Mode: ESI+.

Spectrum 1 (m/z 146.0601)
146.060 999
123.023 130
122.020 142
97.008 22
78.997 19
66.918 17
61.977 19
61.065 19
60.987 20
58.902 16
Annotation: Tentative composition C9H8NO+. A better scan would help confirm this. Eluted at 362 s.

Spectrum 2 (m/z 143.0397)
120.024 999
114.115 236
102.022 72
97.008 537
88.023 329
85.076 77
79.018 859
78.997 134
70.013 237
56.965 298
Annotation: No confident formula. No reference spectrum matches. Eluted at 324 s.

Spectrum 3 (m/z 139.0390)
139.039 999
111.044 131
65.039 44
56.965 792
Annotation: C7H7O3+; most likely C7H6O3 as [M+H]+. No structure assigned. Eluted at 359 s.

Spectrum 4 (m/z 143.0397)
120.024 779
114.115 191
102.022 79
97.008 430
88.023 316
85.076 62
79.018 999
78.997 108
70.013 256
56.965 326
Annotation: No confident formula. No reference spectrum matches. Eluted at 365 s.

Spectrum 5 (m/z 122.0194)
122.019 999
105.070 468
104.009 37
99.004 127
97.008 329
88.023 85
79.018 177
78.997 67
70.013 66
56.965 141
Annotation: No confident formula. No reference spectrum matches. Eluted at 324 s.

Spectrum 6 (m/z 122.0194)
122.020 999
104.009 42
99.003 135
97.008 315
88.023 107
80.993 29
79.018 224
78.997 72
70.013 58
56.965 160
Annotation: Mass differences fit H2O to 104.009. No confident formula. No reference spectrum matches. Eluted at 357 s.

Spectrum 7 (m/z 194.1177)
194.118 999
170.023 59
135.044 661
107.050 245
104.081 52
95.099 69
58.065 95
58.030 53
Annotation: C11H16NO2+; most likely C11H16NO2 as [M]+. No structure assigned. Eluted at 329 s.
Peaks:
  194.118 C11H16NO2+ precursor
  135.044 C8H7O2+
  107.050 C7H7O+
  58.065 C3H8N+
Candidates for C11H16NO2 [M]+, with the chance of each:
  (4-carboxyphenyl)methyl-trimethylazanium, C[N+](C)(C)Cc1ccc(C(=O)O)cc1, p=0.51
  (3-carboxyphenyl)methyl-trimethylazanium, C[N+](C)(C)Cc1cccc(C(=O)O)c1, p=0.06
  something else, p=0.43

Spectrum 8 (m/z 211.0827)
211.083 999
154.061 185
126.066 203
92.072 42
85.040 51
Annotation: C8H11N4O3+; most likely C8H10N4O3 as [M+H]+. No structure assigned. Eluted at 357 s.
Peaks:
  211.083 C8H11N4O3+ precursor
  154.061 C6H8N3O2+
  126.066 C5H8N3O+
  85.040 C3H5N2O+
Candidates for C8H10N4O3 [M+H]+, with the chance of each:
  1,3,7-trimethyluric acid, Cn1c(=O)c2c(nc(O)n2C)n(C)c1=O, p=0.18
  1,3,9-trimethyluric acid, Cn1c(=O)c2[nH]c(=O)n(C)c2n(C)c1=O, p=0.05
  something else, p=0.77

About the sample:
Organism: Camellia sinensis
Acquired on: Thermo Q-Exactive Focus
Preparation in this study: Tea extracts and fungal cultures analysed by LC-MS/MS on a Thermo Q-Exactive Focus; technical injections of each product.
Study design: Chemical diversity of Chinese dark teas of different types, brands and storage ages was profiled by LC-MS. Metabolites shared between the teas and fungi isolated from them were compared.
Factory: Yunnan Menghai Tea Factory
Treatment: Pu-erh tea
Material: dark tea leaves
Time: 6 years storage
Dataset: 20211130 LC-MS dataFiles ChineseDarkTeas Fungi
Accession: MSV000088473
